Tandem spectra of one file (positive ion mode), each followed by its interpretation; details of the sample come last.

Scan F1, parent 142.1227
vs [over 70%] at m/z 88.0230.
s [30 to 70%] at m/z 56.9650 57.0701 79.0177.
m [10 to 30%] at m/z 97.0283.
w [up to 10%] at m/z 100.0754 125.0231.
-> Ion formula C8H16NO+; adduct and structure open. Some main peaks are unassigned, so the spectrum may be mixed. Collision energy 27.5.

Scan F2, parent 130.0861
vs [over 70%] at m/z 84.0806 [C5H10N+ loss of CH2O2].
m [10 to 30%] at m/z 112.0755 [C6H10NO+ loss of H2O] 130.0860 [C6H12NO2+ precursor].
w [up to 10%] at m/z 56.0497 69.0334 [C4H5O+ loss of C2H7NO] 84.0443 [C4H6NO+ loss of C2H6O].
-> Tentatively Pipecolic acid, O=C(O)C1CCCCN1 (C6H11NO2, [M+H]+). Collision energy 27.5.
Ranked candidates for C6H11NO2 [M+H]+: Pipecolic acid, O=C(O)C1CCCCN1 61% | none of these 39%

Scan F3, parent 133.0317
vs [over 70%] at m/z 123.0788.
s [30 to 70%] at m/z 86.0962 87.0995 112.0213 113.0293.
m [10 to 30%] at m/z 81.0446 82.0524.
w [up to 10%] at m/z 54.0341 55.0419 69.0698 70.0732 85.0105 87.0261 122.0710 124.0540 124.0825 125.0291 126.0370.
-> By mass alone: 69.0698 C5H9+, 54.0341 C3H4N+. Collision energy 27.5.

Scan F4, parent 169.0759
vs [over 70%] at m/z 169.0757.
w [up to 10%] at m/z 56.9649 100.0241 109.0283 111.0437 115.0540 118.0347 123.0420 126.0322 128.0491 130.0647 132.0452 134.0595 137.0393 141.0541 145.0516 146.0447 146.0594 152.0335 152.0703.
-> By mass alone: 128.0491 C9H6N+, 115.0540 C9H7+. Collision energy 27.5.

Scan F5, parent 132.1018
vs [over 70%] at m/z 86.0962 [C5H12N+ loss of CH2O2].
m [10 to 30%] at m/z 69.0699 [C5H9+ loss of CH5NO2].
-> Tentatively Leucine, CC(C)CC(N)C(=O)O or a related isomer (C6H13NO2, [M+H]+). Likely class: Carboxylic acids and derivatives. Collision energy 27.5.
Ranked candidates for C6H13NO2 [M+H]+: Leucine, CC(C)CC(N)C(=O)O 61% | Isoleucine, CCC(C)C(N)C(=O)O 5% | none of these 34%

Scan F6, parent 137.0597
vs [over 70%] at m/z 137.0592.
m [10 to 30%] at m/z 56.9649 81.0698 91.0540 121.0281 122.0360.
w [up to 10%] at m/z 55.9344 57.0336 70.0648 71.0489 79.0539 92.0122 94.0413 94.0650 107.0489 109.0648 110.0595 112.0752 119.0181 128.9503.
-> Mass differences fit CO to 109.0648, CH2O to 107.0489, CH2O2 to 91.0540. By mass alone: 109.0648 C7H9O+, 107.0489 C7H7O+, 91.0540 C7H7+, 81.0698 C6H9+, 79.0539 C6H7+, 57.0336 C3H5O+. Commonly read as 91.0540 (benzyl or tropylium), though other structures fit. Collision energy 27.5.

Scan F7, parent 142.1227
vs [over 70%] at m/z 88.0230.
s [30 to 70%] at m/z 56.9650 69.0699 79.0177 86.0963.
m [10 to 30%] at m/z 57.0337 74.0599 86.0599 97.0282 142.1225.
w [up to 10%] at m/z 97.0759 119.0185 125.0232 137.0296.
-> Best ion formula, uncertain: C8H16NO+. Some main peaks are unassigned, so the spectrum may be mixed. Collision energy 27.5.

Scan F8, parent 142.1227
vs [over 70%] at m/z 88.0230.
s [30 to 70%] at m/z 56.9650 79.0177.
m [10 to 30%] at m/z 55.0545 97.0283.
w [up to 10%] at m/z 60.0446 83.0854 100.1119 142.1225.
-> Best ion formula, uncertain: C8H16NO+. Some main peaks are unassigned, so the spectrum may be mixed. Collision energy 27.5.

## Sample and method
Species named by the depositors: Zea mays
Acquired on: Q Exactive
Dataset: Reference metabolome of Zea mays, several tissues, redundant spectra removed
